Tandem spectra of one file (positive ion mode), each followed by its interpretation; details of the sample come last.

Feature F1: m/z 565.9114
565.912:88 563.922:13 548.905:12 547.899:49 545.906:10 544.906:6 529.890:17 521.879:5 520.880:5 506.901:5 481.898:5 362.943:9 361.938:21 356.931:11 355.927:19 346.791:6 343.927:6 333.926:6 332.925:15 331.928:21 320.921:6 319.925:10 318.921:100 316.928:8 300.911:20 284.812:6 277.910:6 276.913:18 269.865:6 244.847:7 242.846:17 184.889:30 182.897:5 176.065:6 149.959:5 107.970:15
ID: Likely inorganic or metal-containing ion. tR 9.3 min.

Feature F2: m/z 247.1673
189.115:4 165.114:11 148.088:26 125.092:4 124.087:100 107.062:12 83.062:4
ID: Ion formula probably C12H19N6+. tR 9.4 min.
Assigned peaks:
  83.062 C4H7N2+ (C8H12N4 lost)
  107.062 C6H7N2+ (C6H12N4 lost)
  124.087 C6H10N3+ (C6H9N3 lost)
  148.088 C8H10N3+ (C4H9N3 lost)
  165.114 C8H13N4+ (C4H6N2 lost)
  189.115 C10H13N4+ (C2H6N2 lost)

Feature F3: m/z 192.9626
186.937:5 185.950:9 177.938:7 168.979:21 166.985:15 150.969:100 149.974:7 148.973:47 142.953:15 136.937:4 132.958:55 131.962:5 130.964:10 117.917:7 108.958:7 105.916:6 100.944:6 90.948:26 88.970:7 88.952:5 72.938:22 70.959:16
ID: Likely inorganic or metal-containing ion. tR 9.5 min.

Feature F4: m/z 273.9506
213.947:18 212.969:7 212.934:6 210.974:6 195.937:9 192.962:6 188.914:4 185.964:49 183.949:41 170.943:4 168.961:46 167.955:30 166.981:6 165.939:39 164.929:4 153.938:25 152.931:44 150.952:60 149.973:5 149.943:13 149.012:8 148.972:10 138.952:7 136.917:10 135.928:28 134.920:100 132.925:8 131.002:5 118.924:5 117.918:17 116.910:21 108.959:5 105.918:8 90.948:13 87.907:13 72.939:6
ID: Likely inorganic or metal-containing ion. tR 9.6 min.

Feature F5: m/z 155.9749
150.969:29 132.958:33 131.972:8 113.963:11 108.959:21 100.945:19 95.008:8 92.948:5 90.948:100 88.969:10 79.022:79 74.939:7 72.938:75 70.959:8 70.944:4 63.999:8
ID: Likely inorganic or metal-containing ion. tR 9.6 min.

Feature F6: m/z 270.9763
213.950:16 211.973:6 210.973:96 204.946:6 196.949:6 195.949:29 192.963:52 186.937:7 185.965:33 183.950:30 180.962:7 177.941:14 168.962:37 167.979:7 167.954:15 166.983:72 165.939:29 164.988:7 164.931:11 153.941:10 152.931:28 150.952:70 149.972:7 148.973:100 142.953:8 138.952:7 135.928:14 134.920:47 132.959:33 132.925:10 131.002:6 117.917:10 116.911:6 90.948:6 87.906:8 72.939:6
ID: Likely inorganic or metal-containing ion. tR 9.7 min.

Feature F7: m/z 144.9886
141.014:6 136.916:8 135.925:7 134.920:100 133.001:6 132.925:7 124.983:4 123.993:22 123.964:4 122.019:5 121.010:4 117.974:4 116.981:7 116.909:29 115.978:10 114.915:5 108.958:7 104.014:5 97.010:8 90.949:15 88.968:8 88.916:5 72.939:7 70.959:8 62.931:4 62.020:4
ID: Likely inorganic or metal-containing ion. tR 9.8 min.

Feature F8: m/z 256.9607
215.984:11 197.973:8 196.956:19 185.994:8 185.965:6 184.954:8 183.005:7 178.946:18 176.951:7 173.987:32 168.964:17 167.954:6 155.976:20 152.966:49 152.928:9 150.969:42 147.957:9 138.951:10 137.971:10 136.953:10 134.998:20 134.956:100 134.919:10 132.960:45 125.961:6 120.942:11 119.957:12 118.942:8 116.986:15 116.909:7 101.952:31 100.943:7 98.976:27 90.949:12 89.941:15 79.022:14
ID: Likely inorganic or metal-containing ion. tR 9.8 min.

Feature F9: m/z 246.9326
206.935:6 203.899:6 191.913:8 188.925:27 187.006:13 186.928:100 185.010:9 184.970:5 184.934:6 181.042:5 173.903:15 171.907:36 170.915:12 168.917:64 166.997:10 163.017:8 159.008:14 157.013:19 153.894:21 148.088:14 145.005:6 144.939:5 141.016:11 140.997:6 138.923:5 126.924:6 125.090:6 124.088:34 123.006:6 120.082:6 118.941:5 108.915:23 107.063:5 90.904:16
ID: Likely inorganic or metal-containing ion. This scan alone may not settle the call. tR 10.0 min.

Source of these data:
Species: Bacteroides vulgatus
Instrument: impact HD
Sample metadata: extract: methanol-water (1:1); time: 48 h; strain: ATCC 8482; treatment: reference chemical compound mix; material: bacterial culture; setting: anaerobic; medium: diluted BHI
Data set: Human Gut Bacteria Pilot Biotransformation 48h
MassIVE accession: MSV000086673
